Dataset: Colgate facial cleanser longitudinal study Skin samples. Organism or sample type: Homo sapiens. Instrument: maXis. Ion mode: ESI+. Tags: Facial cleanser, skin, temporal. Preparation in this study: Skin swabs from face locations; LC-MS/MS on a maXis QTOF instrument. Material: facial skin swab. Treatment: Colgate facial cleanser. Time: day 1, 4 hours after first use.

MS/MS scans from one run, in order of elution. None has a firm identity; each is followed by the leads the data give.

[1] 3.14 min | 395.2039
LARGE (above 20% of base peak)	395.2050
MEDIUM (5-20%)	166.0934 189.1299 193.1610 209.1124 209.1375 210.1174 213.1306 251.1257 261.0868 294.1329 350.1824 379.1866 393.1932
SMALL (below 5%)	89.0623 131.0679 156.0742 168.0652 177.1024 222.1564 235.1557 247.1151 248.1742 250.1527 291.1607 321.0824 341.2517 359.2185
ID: Composition C19H32NaO7+; not identified further. This ion alone may not settle the call.

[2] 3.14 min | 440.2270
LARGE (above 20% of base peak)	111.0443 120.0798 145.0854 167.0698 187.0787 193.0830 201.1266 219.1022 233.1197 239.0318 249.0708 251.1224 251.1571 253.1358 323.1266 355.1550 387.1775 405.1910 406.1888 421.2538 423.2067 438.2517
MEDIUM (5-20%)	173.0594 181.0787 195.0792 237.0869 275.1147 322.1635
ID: Best ion formula, uncertain: C22H34NO8+. Confidence 0.67.
Peaks:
  m/z 111.0443 C6H7O2+
  m/z 145.0854 C7H13O3+
  m/z 167.0698 C9H11O3+
  m/z 173.0594 C11H9O2+
  m/z 195.0792 C14H11O+
  m/z 201.1266 C14H17O+
  m/z 219.1022 C13H15O3+
  m/z 322.1635 C17H24NO5+ (C5H10O3 lost)
  m/z 323.1266 C20H19O4+ (C2H15NO4 lost)
  m/z 355.1550 C21H23O5+ (CH11NO3 lost)
  m/z 387.1775 C22H27O6+ (2 H2O + NH3 lost)
  m/z 405.1910 C22H29O7+ (H2O + NH3 lost)

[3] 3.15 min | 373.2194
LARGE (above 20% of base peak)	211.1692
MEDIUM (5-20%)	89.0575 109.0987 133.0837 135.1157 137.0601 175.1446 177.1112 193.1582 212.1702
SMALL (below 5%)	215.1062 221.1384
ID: Likely formula C19H32O7 ([M+H]+, ion C19H33O7+). A better scan would help confirm this. Confidence 0.89.
Peaks:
  m/z 135.1157 C10H15+
  m/z 137.0601 C8H9O2+
  m/z 177.1112 C8H17O4+ (C11H16O3 lost)
  m/z 193.1582 C13H21O+ (C6H12O6 lost)
  m/z 211.1692 C13H23O2+ (C6H10O5 lost)
  m/z 221.1384 C10H21O5+ (C9H12O2 lost)

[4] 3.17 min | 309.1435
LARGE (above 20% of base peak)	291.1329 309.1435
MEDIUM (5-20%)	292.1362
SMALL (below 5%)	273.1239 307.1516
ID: Likely formula C15H20N2O5 ([M+H]+, ion C15H21N2O5+). Confidence 0.83.
Peaks:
  m/z 273.1239 C15H17N2O3+ (2 H2O lost)
  m/z 291.1329 C15H19N2O4+ (H2O lost)
  m/z 309.1435 C15H21N2O5+ precursor

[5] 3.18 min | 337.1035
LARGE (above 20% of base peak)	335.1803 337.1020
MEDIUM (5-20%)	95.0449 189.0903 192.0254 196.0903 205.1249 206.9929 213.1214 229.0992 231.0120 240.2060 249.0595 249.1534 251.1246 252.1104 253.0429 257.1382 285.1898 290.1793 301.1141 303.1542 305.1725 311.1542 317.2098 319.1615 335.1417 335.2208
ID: Best ion formula, uncertain: C18H18NaO5+. This ion alone may not settle the call.

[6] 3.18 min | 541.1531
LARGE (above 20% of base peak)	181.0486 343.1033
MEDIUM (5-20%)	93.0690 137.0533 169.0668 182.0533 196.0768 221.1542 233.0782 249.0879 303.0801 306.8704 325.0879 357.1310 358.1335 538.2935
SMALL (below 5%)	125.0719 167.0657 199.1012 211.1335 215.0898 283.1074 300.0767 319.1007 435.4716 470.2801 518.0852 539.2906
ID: Likely formula C24H28O14 ([M+H]+, ion C24H29O14+). A better scan would help confirm this. Confidence 0.75.
Peaks:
  m/z 93.0690 C7H9+
  m/z 181.0486 C9H9O4+
  m/z 211.1335 C12H19O3+
  m/z 215.0898 C10H15O5+
  m/z 221.1542 C14H21O2+
  m/z 319.1007 C13H19O9+
  m/z 343.1033 C15H19O9+ (C9H10O5 lost)
  m/z 357.1310 C20H21O6+ (C4H8O8 lost)
Structure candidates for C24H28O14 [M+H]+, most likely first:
  COc1cc(C(=O)OCC2OC(OC(=O)c3cc(OC)c(O)c(OC)c3)C(O)C(O)C2O)cc(OC)c1O 0.27
  COc1cc(C(=O)OCC2OC(Oc3c(OC)cc(C(=O)O)cc3OC)C(O)C(O)C2O)cc(OC)c1O 0.23
  none of these 0.50

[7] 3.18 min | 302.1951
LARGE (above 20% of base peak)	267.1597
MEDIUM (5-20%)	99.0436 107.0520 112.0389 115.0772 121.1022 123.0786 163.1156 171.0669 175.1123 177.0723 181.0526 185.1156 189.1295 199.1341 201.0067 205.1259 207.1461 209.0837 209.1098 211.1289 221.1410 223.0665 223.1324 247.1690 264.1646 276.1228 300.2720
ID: Best ion formula, uncertain: C15H28NO5+. Confidence 0.83.
Peaks:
  m/z 99.0436 C5H7O2+
  m/z 112.0389 C5H6NO2+ (C10H22O3 lost)
  m/z 121.1022 C9H13+ (C6H15NO5 lost)
  m/z 175.1123 C12H15O+ (C3H13NO4 lost)
  m/z 185.1156 C10H17O3+ (C5H11NO2 lost)
  m/z 199.1341 C11H19O3+ (C4H9NO2 lost)
  m/z 223.1324 C13H19O3+ (C2H9NO2 lost)
  m/z 267.1597 C15H23O4+ (H2O + NH3 lost)

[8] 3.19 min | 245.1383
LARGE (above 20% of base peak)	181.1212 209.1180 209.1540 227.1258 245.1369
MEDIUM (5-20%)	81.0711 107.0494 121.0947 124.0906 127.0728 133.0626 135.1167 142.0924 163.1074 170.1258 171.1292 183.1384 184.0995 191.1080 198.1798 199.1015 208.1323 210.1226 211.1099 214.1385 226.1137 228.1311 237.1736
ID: Best ion formula, uncertain: C12H21O5+.

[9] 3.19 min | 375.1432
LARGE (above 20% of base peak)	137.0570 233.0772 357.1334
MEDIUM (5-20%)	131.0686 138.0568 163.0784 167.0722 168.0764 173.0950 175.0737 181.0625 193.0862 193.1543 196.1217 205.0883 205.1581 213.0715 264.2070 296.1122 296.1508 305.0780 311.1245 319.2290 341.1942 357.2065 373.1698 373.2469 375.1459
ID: Likely formula C20H22O7 ([M+H]+, ion C20H23O7+). Much of the strong signal is not assigned to this ion.

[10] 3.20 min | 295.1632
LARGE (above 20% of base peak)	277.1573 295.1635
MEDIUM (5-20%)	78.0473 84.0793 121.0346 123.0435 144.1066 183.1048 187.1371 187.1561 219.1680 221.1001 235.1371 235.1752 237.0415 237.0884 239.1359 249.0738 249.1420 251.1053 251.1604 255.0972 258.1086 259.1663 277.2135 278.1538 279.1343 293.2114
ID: Best ion formula, uncertain: C15H23N2O4+. A better scan would help confirm this.

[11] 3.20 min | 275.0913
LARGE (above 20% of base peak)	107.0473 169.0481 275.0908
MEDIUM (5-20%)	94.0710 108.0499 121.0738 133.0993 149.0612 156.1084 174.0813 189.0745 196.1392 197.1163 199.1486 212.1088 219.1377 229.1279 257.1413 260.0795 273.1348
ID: Composition C15H15O5+; not identified further. A better scan would help confirm this.

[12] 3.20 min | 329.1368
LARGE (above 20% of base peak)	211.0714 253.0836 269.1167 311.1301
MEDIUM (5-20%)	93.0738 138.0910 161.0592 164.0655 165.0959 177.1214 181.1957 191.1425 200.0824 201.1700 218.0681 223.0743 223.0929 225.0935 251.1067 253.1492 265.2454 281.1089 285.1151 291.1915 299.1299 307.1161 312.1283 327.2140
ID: Best ion formula, uncertain: C19H21O5+. Much of the strong signal is not assigned to this ion.

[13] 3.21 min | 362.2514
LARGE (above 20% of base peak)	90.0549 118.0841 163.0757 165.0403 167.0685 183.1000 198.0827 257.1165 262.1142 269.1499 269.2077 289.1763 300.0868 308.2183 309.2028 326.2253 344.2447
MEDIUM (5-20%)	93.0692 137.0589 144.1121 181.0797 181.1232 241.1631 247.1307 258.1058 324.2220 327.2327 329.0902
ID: Best ion formula, uncertain: C18H36NO6+. A better scan would help confirm this. Much of the strong signal is not assigned to this ion.

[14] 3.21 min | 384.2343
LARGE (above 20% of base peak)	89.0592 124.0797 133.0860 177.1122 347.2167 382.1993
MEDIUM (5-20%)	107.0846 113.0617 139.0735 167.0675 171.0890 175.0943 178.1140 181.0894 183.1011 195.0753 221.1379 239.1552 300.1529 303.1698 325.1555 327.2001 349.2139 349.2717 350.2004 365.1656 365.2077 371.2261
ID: Best ion formula, uncertain: C18H35NNaO6+. This ion alone may not settle the call. Confidence 0.68.
Peaks:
  m/z 89.0592 C4H9O2+
  m/z 107.0846 C8H11+
  m/z 133.0860 C6H13O3+
  m/z 139.0735 C6H12NaO2+
  m/z 167.0675 C7H12NaO3+
  m/z 177.1122 C8H17O4+
  m/z 183.1011 C10H15O3+
  m/z 221.1379 C10H21O5+ (C8H14NNaO lost)

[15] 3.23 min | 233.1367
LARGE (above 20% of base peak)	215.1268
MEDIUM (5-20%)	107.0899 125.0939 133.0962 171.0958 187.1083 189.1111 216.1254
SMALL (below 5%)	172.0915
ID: Likely formula C11H20O5 ([M+H]+, ion C11H21O5+). A better scan would help confirm this. Confidence 0.89.
Peaks:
  m/z 189.1111 C9H17O4+ (C2H4O lost)
  m/z 215.1268 C11H19O4+ (H2O lost)
Structure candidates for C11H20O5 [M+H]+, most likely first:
  9-(2-hydroxyethoxy)-9-oxononanoic acid, O=C(O)CCCCCCCC(=O)OCCO (in silico) 0.17
  none of these 0.83

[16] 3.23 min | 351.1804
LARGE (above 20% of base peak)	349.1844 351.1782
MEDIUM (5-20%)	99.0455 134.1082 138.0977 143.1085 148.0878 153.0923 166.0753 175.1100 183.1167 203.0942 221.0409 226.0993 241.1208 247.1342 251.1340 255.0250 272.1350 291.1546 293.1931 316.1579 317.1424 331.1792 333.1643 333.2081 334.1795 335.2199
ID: Best ion formula, uncertain: C19H27O6+. The call may need more than this one scan.

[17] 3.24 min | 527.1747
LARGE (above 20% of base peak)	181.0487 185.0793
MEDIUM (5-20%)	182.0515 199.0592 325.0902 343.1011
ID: Tentatively COc1cc(C(=O)OCC2OC(Oc3cc(OC)c(OC)c(OC)c3)C(O)C(O)C2O)cc(OC)c1O or a related isomer (C24H30O13, [M+H]+). Class: Tannins. Confidence 0.53.
Peaks:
  m/z 181.0487 C9H9O4+
  m/z 185.0793 C9H13O4+
  m/z 199.0592 C9H11O5+
  m/z 325.0902 C15H17O8+
  m/z 343.1011 C15H19O9+ (C9H12O4 lost)
Structure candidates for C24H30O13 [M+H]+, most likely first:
  COc1cc(C(=O)OCC2OC(Oc3cc(OC)c(OC)c(OC)c3)C(O)C(O)C2O)cc(OC)c1O 0.12
  COc1cc(OC)c(OC2OC(COC(=O)c3cc(OC)c(O)c(OC)c3)C(O)C(O)C2O)c(OC)c1 (in silico) 0.04
  none of these 0.84

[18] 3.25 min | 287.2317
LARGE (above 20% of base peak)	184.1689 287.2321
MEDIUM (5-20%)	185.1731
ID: Likely carboxymethyl-dimethyl-[3-(octanoylamino)propyl]azanium, CCCCCCCC(=O)NCCC[N+](C)(C)CC(=O)[O-] (C15H30N2O3, [M+H]+). Confidence 0.82.
Peaks:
  m/z 184.1689 C11H22NO+ (C4H9NO2 lost)
  m/z 287.2321 C15H31N2O3+ precursor
Structure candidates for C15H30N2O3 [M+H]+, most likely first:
  carboxymethyl-dimethyl-[3-(octanoylamino)propyl]azanium, CCCCCCCC(=O)NCCC[N+](C)(C)CC(=O)[O-] 0.82
  none of these 0.18

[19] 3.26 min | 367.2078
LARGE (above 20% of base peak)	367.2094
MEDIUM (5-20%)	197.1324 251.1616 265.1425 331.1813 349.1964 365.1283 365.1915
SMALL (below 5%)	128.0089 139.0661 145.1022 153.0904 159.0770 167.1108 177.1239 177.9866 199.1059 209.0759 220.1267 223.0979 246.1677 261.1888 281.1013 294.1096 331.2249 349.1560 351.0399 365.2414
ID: Best ion formula, uncertain: C18H32NaO6+. A better scan would help confirm this.
